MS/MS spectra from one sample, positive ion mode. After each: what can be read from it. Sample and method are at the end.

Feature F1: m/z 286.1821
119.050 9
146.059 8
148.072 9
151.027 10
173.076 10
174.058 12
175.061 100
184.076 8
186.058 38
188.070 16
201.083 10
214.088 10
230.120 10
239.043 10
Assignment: Best ion formula, uncertain: C18H24NO2+. A better scan would help confirm this. Retention time: 6.0 min.
Chance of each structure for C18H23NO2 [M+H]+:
1-hydroxy-2-(non-1-en-1-yl)quinolin-4-one, CCCCCCCC=Cc1cc(=O)c2ccccc2n1O: 0.11
other: 0.89
Assigned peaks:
119.050 C8H7O+
146.059 C9H8NO+
184.076 C12H10NO+
188.070 C11H10NO2+ (C7H14 lost)
214.088 C13H12NO2+ (C5H12 lost)
230.120 C14H16NO2+ (C4H8 lost)

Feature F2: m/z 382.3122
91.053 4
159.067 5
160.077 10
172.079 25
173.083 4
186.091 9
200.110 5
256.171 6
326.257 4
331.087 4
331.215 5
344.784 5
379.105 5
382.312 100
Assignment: Best ion formula, uncertain: C26H40NO+. A better scan would help confirm this. Retention time: 6.2 min.

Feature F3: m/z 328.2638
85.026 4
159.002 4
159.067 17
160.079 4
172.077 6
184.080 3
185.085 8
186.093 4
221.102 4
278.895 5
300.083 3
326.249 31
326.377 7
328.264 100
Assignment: Best ion formula, uncertain: C22H34NO+. A better scan would help confirm this. Retention time: 5.5 min.

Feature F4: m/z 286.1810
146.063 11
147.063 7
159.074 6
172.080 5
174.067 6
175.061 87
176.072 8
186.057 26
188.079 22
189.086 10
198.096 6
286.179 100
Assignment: Likely formula C18H23NO2 ([M+H]+, ion C18H24NO2+). A better scan would help confirm this. Retention time: 5.6 min.
Chance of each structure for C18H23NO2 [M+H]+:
1-hydroxy-2-(non-1-en-1-yl)quinolin-4-one, CCCCCCCC=Cc1cc(=O)c2ccccc2n1O: 0.14
CCCCCCCC=Cc1[nH]c2ccccc2c(=O)c1O (in silico): 0.06
other: 0.80
Assigned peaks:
176.072 C10H10NO2+
286.179 C18H24NO2+ (precursor)

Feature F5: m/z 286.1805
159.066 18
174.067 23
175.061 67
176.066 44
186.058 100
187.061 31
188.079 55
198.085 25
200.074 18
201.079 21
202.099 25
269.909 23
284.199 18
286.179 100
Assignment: Ion formula C18H24NO2+; adduct and structure open. A better scan would help confirm this. Some main peaks are unassigned, so the spectrum may be mixed. Retention time: 5.8 min.

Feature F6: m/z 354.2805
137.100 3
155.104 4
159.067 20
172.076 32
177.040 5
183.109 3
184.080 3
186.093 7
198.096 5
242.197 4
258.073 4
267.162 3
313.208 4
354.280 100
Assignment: Best ion formula, uncertain: C24H36NO+. Retention time: 5.8 min.
Assigned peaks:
172.076 C11H10NO+
186.093 C12H12NO+
354.280 C24H36NO+ (precursor)

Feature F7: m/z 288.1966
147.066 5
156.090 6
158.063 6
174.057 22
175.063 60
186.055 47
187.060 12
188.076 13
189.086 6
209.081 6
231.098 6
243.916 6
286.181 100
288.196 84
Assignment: Ion formula C18H26NO2+; adduct and structure open. Retention time: 6.0 min.

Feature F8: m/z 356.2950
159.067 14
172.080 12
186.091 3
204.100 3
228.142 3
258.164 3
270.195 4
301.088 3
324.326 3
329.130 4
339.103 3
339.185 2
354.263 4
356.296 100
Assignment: Best ion formula, uncertain: C24H38NO+. Retention time: 6.1 min.

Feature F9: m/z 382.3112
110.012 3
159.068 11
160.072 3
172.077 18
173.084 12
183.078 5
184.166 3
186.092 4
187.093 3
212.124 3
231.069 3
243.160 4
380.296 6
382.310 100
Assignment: Likely formula C26H39NO ([M+H]+, ion C26H40NO+). A better scan would help confirm this. Retention time: 6.3 min.
Chance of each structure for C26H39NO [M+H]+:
CCCCCCC=CCCCCCCCCCc1cc(=O)c2ccccc2[nH]1 (in silico): 0.10
other: 0.90
Assigned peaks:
172.077 C11H10NO+
186.092 C12H12NO+
382.310 C26H40NO+ (precursor)

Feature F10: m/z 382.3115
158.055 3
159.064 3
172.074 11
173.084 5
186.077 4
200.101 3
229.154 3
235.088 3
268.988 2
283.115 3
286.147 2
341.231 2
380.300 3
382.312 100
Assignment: Best ion formula, uncertain: C26H40NO+. A better scan would help confirm this. Retention time: 6.3 min.

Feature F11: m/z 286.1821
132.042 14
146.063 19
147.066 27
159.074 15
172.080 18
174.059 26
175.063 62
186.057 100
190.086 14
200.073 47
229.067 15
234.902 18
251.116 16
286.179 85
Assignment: Best ion formula, uncertain: C18H24NO2+. Retention time: 6.2 min.
Chance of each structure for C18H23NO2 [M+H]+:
1-hydroxy-2-(non-1-en-1-yl)quinolin-4-one, CCCCCCCC=Cc1cc(=O)c2ccccc2n1O: 0.34
other: 0.66
Assigned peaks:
186.057 C11H8NO2+
190.086 C11H12NO2+ (C7H12 lost)
200.073 C12H10NO2+ (C6H14 lost)
286.179 C18H24NO2+ (precursor)

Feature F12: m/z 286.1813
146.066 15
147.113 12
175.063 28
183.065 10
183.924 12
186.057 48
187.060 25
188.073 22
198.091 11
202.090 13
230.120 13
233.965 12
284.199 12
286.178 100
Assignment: Best ion formula, uncertain: C18H24NO2+. A better scan would help confirm this. Some main peaks are unassigned, so the spectrum may be mixed. Retention time: 5.5 min.

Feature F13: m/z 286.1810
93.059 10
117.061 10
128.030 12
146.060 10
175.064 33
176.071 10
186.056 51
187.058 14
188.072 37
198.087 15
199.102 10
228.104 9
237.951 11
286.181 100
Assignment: Best ion formula, uncertain: C18H24NO2+. Retention time: 5.5 min.
Chance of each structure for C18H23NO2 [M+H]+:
1-hydroxy-2-(non-1-en-1-yl)quinolin-4-one, CCCCCCCC=Cc1cc(=O)c2ccccc2n1O: 0.13
other: 0.87
Assigned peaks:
146.060 C9H8NO+
186.056 C11H8NO2+
188.072 C11H10NO2+ (C7H14 lost)
228.104 C14H14NO2+ (C4H10 lost)
286.181 C18H24NO2+ (precursor)

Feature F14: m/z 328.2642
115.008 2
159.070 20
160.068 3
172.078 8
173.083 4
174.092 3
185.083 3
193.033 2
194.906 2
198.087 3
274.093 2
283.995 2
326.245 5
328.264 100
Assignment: Best ion formula, uncertain: C22H34NO+. A better scan would help confirm this. Retention time: 5.6 min.
Chance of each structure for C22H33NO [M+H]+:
2-dodecyl-3-methyl-1H-quinolin-4-one, CCCCCCCCCCCCc1[nH]c2ccccc2c(=O)c1C: 0.14
other: 0.86
Assigned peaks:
172.078 C11H10NO+
174.092 C11H12NO+
328.264 C22H34NO+ (precursor)

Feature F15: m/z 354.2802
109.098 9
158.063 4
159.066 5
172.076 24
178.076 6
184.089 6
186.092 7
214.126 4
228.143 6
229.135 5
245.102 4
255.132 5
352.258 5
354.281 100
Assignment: Best ion formula, uncertain: C24H36NO+. A better scan would help confirm this. Retention time: 5.6 min.

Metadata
Species: Pseudomonas aeruginosa
Instrument: microTOF LC
Study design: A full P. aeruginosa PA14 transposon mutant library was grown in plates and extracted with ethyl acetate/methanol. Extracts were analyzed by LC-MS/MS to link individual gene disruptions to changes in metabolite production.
Strain: PA14
Genotype: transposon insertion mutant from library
Extract: ethyl acetate/methanol
Study: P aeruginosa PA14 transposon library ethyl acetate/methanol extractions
